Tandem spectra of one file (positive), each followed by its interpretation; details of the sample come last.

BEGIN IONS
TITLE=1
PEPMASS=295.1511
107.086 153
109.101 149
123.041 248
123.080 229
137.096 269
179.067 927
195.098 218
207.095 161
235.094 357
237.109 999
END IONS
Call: Tentatively Puromycin aminonucleoside, CN(C)c1ncnc2c1ncn2C1OC(CO)C(N)C1O (C12H18N6O3, [M+H]+). This spectrum alone may not be enough to confirm it. Confidence 0.51. RT = 616 s.
Fragment ions: m/z 107.086 C8H11+ loss of C4H8N6O3 | m/z 109.101 C8H13+ loss of C4H6N6O3 | m/z 123.080 C8H11O+ loss of C4H8N6O2 | m/z 179.067 C6H7N6O+ loss of C6H12O2 | m/z 195.098 C7H11N6O+ loss of C5H8O2 | m/z 235.094 C9H11N6O2+ loss of C3H8O
Chance of each structure for C12H18N6O3 [M+H]+: Puromycin aminonucleoside, CN(C)c1ncnc2c1ncn2C1OC(CO)C(N)C1O 51% | CN(C)c1ncnc2c1ncn2C1OC(CO)C(O)C1N 3% | other 46%

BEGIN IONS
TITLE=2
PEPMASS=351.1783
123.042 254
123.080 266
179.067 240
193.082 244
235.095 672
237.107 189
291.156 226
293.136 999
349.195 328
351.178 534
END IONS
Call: Ion C17H28NaO6+, likely [M+Na]+ of C17H28O6; structure open. Confidence 0.80. RT = 640 s.
Fragment ions: m/z 123.080 C8H11O+ | m/z 179.067 C8H12NaO3+ loss of C9H16O3 | m/z 291.156 C15H24NaO4+ loss of C2H4O2 | m/z 293.136 C14H22NaO5+ loss of C3H6O | m/z 351.178 C17H28NaO6+ (precursor)

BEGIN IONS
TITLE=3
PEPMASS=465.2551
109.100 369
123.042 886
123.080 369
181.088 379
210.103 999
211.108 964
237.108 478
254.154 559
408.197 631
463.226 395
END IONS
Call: Low-mass fragments fit 109.100 C8H13+. Formula: undetermined. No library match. RT = 638 s

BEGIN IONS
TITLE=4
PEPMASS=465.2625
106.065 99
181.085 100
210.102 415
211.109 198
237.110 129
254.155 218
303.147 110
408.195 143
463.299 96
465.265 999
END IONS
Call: Low-mass fragments fit 106.065 C7H8N+. Formula: undetermined. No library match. RT = 644 s

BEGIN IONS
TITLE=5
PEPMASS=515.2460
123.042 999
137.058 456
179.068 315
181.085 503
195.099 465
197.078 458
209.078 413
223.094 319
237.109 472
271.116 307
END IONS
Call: Tentative composition C23H40NaO11+. This scan alone may not settle the call. Confidence 0.71. RT = 619 s.
Fragment ions: m/z 179.068 C8H12NaO3+ | m/z 181.085 C10H13O3+ | m/z 195.099 C9H16NaO3+ | m/z 197.078 C8H14NaO4+ | m/z 223.094 C10H16NaO4+

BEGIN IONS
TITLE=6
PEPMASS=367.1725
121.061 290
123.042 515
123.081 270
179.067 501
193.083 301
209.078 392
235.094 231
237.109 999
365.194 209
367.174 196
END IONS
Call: Tentative composition C17H28NaO7+. This spectrum alone may not be enough to confirm it. Confidence 0.64. RT = 639 s.
Fragment ions: m/z 121.061 C6H10NaO+ | m/z 123.081 C8H11O+ | m/z 179.067 C8H12NaO3+ loss of C9H16O4 | m/z 193.083 C9H14NaO3+ loss of C8H14O4 | m/z 235.094 C11H16NaO4+ loss of C6H12O3 | m/z 367.174 C17H28NaO7+ (precursor)

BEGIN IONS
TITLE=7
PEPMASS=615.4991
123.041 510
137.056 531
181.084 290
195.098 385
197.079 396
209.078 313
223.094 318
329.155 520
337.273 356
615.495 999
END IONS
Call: Tentative composition C39H67O5+. This scan alone may not settle the call. Some main peaks are unassigned, so the spectrum may be mixed. RT = 621 s

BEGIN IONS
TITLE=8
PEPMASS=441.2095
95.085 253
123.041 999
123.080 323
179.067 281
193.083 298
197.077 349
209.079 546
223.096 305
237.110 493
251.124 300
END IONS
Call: Ion C20H34NaO9+, likely [M+Na]+ of C20H34O9; structure open. This scan alone may not settle the call. Confidence 0.81. RT = 641 s.
Fragment ions: m/z 95.085 C7H11+ | m/z 123.080 C8H11O+ | m/z 179.067 C8H12NaO3+ | m/z 193.083 C9H14NaO3+ | m/z 223.096 C12H15O4+ | m/z 251.124 C12H20NaO4+ loss of C8H14O5

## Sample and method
Source given for the study: food metagenome
Mass spectrometer: maXis
Method: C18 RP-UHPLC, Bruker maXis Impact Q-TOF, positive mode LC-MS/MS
Material: food and beverage
Extract: ethanol
Data set: Global Foodomics dataset 3500
